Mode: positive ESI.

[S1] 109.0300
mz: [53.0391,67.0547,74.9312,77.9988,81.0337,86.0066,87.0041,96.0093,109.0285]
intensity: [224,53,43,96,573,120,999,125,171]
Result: C6H5O2+; most likely C6H4O2 as [M+H]+. No structure assigned. Much of the strong signal is not assigned to this ion. tR 0.6 min.

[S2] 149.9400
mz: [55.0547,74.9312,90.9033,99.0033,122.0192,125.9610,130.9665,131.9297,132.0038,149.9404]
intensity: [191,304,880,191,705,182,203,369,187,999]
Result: Reads as inorganic or metal-containing ion. tR 0.5 min.

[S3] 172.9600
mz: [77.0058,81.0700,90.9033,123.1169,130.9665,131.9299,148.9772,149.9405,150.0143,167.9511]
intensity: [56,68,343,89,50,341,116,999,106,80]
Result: Reads as inorganic or metal-containing ion. tR 0.5 min.

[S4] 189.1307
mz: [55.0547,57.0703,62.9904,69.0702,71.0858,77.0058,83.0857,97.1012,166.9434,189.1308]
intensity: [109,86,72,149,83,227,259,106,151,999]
annotation: ["C4H7+ (loss of C6H14OS)","C4H9+ (loss of C6H12OS)","CH3OS+ (loss of C9H18)","C5H9+ (loss of C5H12OS)","C5H11+ (loss of C5H10OS)","C2H5OS+ (loss of C8H16)","C6H11+ (loss of C4H10OS)","C7H13+ (loss of C3H8OS)",null,"precursor"]
Result: C10H21OS+; most likely C10H20OS as [M+H]+. No structure assigned. tR 0.6 min.

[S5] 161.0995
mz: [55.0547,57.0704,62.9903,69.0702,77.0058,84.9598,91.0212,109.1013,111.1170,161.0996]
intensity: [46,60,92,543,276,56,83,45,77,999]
annotation: ["C4H7+ (loss of C4H10OS)","C4H9+ (loss of C4H8OS)","CH3OS+ (loss of C7H14)","C5H9+ (loss of C3H8OS)","C2H5OS+ (loss of C6H12)",null,"C3H7OS+ (loss of C5H10)","C8H13+ (loss of H4OS)","C8H15+ (loss of H2OS)","precursor"]
Result: C8H17OS+; most likely C8H16OS as [M+H]+. No structure assigned. tR 0.5 min.
Structure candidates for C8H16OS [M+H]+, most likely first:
1-sulfinyloctane, CCCCCCCC=S=O 14%
3-butyl-1-oxido-2,3,4,5-tetrahydrothiophen-1-ium, CCCCC1CC[S+]([O-])C1 4%
2,4,6-trimethylthiane 1-oxide, CC1CC(C)S(=O)C(C)C1 4%
other 78%

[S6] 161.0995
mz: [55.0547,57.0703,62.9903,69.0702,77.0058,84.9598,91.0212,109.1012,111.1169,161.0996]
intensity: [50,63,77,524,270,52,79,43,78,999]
annotation: ["C4H7+ (loss of C4H10OS)","C4H9+ (loss of C4H8OS)","CH3OS+ (loss of C7H14)","C5H9+ (loss of C3H8OS)","C2H5OS+ (loss of C6H12)",null,"C3H7OS+ (loss of C5H10)","C8H13+ (loss of H4OS)","C8H15+ (loss of H2OS)","precursor"]
Result: C8H17OS+; most likely C8H16OS as [M+H]+. No structure assigned. tR 0.7 min.
Structure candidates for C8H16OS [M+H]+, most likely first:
1-sulfinyloctane, CCCCCCCC=S=O 14%
3-butyl-1-oxido-2,3,4,5-tetrahydrothiophen-1-ium, CCCCC1CC[S+]([O-])C1 4%
2,4,6-trimethylthiane 1-oxide, CC1CC(C)S(=O)C(C)C1 4%
other 78%

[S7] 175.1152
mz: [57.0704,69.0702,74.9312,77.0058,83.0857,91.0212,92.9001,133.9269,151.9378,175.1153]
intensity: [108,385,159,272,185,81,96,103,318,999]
annotation: ["C4H9+ (loss of C5H10OS)","C5H9+ (loss of C4H10OS)",null,"C2H5OS+ (loss of C7H14)","C6H11+ (loss of C3H8OS)","C3H7OS+ (loss of C6H12)",null,null,null,"precursor"]
Result: Ion formula probably C9H19OS+. tR 0.5 min.
Structure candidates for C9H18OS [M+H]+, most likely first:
CCCCCCCCC=S=O (in silico) 13%
other 87%

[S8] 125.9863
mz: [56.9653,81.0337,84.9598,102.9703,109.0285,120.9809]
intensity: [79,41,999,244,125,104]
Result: Probably not a sample metabolite as such: calcium adduct ion, CaC3H4NO2+. tR 0.7 min.

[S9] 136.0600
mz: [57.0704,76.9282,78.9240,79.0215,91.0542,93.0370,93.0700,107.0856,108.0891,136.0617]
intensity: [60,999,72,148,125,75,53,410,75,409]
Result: By mass alone: 57.0704 C4H9+. tR 0.6 min.

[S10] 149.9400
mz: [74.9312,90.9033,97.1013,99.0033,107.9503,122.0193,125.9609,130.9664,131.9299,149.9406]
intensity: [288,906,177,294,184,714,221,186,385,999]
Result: Reads as inorganic or metal-containing ion. tR 0.7 min.

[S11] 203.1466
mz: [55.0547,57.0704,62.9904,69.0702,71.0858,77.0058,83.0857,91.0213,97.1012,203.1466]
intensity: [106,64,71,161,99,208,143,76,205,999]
annotation: ["C4H7+ (loss of C7H16OS)","C4H9+ (loss of C7H14OS)","CH3OS+ (loss of C10H20)","C5H9+ (loss of C6H14OS)","C5H11+ (loss of C6H12OS)","C2H5OS+ (loss of C9H18)","C6H11+ (loss of C5H12OS)","C3H7OS+ (loss of C8H16)","C7H13+ (loss of C4H10OS)","precursor"]
Result: C11H23OS+; most likely C11H22OS as [M+H]+. No structure assigned. tR 0.5 min.

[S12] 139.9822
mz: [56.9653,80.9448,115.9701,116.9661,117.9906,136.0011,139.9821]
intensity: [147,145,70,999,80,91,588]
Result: Reads as inorganic or metal-containing ion. A better scan would help confirm this. tR 0.5 min.

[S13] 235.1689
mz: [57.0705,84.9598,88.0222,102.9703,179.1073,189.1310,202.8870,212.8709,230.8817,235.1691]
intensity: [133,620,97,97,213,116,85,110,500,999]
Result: Ion formula probably C15H23O2+. tR 0.6 min.

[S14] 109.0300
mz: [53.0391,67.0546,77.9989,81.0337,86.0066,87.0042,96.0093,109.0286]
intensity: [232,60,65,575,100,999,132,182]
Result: C6H5O2+; most likely C6H4O2 as [M+H]+. No structure assigned. Much of the strong signal is not assigned to this ion. tR 0.5 min.

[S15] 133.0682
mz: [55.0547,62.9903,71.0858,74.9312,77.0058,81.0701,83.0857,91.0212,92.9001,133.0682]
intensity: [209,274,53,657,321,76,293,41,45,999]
annotation: ["C4H7+ (loss of C2H6OS)","CH3OS+ (loss of C5H10)","C5H11+ (loss of CH2OS)",null,"C2H5OS+ (loss of C4H8)","C6H9+ (loss of H4OS)","C6H11+ (loss of H2OS)","C3H7OS+ (loss of C3H6)",null,"precursor"]
Result: Ion formula probably C6H13OS+. tR 0.7 min.
Structure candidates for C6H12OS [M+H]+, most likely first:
1-sulfinylhexane, CCCCCC=S=O 9%
3-methyl-1-sulfinylpentane, CCC(C)CC=S=O 4%
other 87%

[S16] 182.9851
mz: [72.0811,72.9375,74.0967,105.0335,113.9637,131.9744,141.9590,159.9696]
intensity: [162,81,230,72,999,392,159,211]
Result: Reads as inorganic or metal-containing ion. tR 0.8 min.

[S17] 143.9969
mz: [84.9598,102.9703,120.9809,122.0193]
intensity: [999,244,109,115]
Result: Reads as inorganic or metal-containing ion. tR 0.6 min.

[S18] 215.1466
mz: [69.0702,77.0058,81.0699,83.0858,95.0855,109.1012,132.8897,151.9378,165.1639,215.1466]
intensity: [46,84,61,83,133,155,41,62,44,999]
annotation: ["C5H9+ (loss of C7H14OS)","C2H5OS+ (loss of C10H18)","C6H9+ (loss of C6H14OS)","C6H11+ (loss of C6H12OS)","C7H11+ (loss of C5H12OS)","C8H13+ (loss of C4H10OS)",null,null,"C12H21+ (loss of H2OS)","precursor"]
Result: Ion formula probably C12H23OS+. The call may need more than this one scan. tR 0.7 min.

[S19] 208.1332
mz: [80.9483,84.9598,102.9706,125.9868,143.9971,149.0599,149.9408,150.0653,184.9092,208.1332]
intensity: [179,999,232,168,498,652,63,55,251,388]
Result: Ion formula probably C12H18NO2+. Much of the strong signal is not assigned to this ion. tR 0.8 min.

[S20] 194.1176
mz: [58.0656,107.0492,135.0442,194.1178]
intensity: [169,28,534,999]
annotation: ["C3H8N+ (loss of C8H8O2)","C7H7O+ (loss of C4H9NO)","C8H7O2+ (loss of C3H9N)","precursor"]
Result: Tentatively (4-carboxyphenyl)methyl-trimethylazanium, C[N+](C)(C)Cc1ccc(C(=O)O)cc1 (C11H16NO2, [M]+). tR 0.5 min.
Structure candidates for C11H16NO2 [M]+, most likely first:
(4-carboxyphenyl)methyl-trimethylazanium, C[N+](C)(C)Cc1ccc(C(=O)O)cc1 58%
(3-carboxyphenyl)methyl-trimethylazanium, C[N+](C)(C)Cc1cccc(C(=O)O)c1 6%
other 36%

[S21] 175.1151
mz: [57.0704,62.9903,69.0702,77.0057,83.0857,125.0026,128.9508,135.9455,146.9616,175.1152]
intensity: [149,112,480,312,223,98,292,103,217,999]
annotation: ["C4H9+ (loss of C5H10OS)","CH3OS+ (loss of C8H16)","C5H9+ (loss of C4H10OS)","C2H5OS+ (loss of C7H14)","C6H11+ (loss of C3H8OS)",null,null,null,null,"precursor"]
Result: Ion formula probably C9H19OS+. The call may need more than this one scan. tR 0.6 min.

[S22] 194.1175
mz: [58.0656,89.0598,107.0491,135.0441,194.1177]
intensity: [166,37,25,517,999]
annotation: ["C3H8N+ (loss of C8H8O2)",null,"C7H7O+ (loss of C4H9NO)","C8H7O2+ (loss of C3H9N)","precursor"]
Result: Tentatively (4-carboxyphenyl)methyl-trimethylazanium, C[N+](C)(C)Cc1ccc(C(=O)O)cc1 (C11H16NO2, [M]+). tR 0.6 min.
Structure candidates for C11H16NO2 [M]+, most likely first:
(4-carboxyphenyl)methyl-trimethylazanium, C[N+](C)(C)Cc1ccc(C(=O)O)cc1 57%
(3-carboxyphenyl)methyl-trimethylazanium, C[N+](C)(C)Cc1cccc(C(=O)O)c1 6%
other 37%

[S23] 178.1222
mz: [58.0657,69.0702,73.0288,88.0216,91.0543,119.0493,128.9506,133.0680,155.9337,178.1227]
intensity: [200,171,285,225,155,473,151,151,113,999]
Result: C11H16NO+; most likely C11H15NO as [M+H]+. No structure assigned. tR 0.7 min.

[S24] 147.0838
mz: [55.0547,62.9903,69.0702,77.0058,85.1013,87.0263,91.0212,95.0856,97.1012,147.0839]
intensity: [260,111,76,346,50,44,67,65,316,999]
annotation: ["C4H7+ (loss of C3H8OS)","CH3OS+ (loss of C6H12)","C5H9+ (loss of C2H6OS)","C2H5OS+ (loss of C5H10)","C6H13+ (loss of CH2OS)","C4H7S+ (loss of C3H8O)","C3H7OS+ (loss of C4H8)","C7H11+ (loss of H4OS)","C7H13+ (loss of H2OS)","precursor"]
Result: C7H15OS+; most likely C7H14OS as [M+H]+. No structure assigned. tR 0.8 min.

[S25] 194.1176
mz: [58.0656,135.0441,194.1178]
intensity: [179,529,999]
annotation: ["C3H8N+ (loss of C8H8O2)","C8H7O2+ (loss of C3H9N)","precursor"]
Result: Tentatively (4-carboxyphenyl)methyl-trimethylazanium, C[N+](C)(C)Cc1ccc(C(=O)O)cc1 (C11H16NO2, [M]+). tR 0.8 min.
Structure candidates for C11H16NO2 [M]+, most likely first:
(4-carboxyphenyl)methyl-trimethylazanium, C[N+](C)(C)Cc1ccc(C(=O)O)cc1 58%
(3-carboxyphenyl)methyl-trimethylazanium, C[N+](C)(C)Cc1cccc(C(=O)O)c1 6%
other 36%

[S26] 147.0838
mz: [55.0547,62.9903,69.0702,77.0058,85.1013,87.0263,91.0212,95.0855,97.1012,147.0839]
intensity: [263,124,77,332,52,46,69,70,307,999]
annotation: ["C4H7+ (loss of C3H8OS)","CH3OS+ (loss of C6H12)","C5H9+ (loss of C2H6OS)","C2H5OS+ (loss of C5H10)","C6H13+ (loss of CH2OS)","C4H7S+ (loss of C3H8O)","C3H7OS+ (loss of C4H8)","C7H11+ (loss of H4OS)","C7H13+ (loss of H2OS)","precursor"]
Result: C7H15OS+; most likely C7H14OS as [M+H]+. No structure assigned. tR 0.7 min.

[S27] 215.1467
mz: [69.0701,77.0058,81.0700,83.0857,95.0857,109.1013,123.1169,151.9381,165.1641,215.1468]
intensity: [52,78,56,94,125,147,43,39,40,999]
annotation: ["C5H9+ (loss of C7H14OS)","C2H5OS+ (loss of C10H18)","C6H9+ (loss of C6H14OS)","C6H11+ (loss of C6H12OS)","C7H11+ (loss of C5H12OS)","C8H13+ (loss of C4H10OS)","C9H15+ (loss of C3H8OS)",null,"C12H21+ (loss of H2OS)","precursor"]
Result: Ion formula probably C12H23OS+. The call may need more than this one scan. tR 0.5 min.

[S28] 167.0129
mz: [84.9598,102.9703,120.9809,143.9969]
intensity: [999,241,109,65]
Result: Probably not a sample metabolite as such: calcium adduct ion, CaC5H7N2O2+. tR 0.5 min.

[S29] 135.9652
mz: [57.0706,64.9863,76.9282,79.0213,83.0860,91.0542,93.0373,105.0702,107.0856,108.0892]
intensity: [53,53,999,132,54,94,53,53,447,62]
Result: Unassigned. tR 0.5 min.

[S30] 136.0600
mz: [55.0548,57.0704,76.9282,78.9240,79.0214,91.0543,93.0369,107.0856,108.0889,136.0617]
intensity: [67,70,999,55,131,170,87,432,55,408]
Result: By mass alone: 57.0704 C4H9+. tR 0.8 min.

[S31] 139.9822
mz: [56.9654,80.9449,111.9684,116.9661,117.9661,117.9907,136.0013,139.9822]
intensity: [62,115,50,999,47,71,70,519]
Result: Reads as inorganic or metal-containing ion. tR 0.7 min.

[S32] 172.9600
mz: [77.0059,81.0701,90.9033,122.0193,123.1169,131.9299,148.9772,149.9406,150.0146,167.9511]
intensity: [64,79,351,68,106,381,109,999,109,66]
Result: Reads as inorganic or metal-containing ion. tR 0.7 min.

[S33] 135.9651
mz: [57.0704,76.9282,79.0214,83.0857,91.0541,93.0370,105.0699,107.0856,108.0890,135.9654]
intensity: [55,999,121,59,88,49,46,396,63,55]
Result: Unknown. tR 0.7 min.

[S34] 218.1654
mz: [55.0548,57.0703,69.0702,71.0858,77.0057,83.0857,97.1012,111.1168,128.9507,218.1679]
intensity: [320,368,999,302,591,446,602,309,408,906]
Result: By mass alone: 111.1168 C8H15+, 97.1012 C7H13+, 83.0857 C6H11+, 71.0858 C5H11+, 69.0702 C5H9+, 57.0703 C4H9+, 55.0548 C4H7+. tR 0.5 min.

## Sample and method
MS platform: Q Exactive
Run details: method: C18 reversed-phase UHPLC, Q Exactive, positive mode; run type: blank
Project: EMP 500 Metabolomics
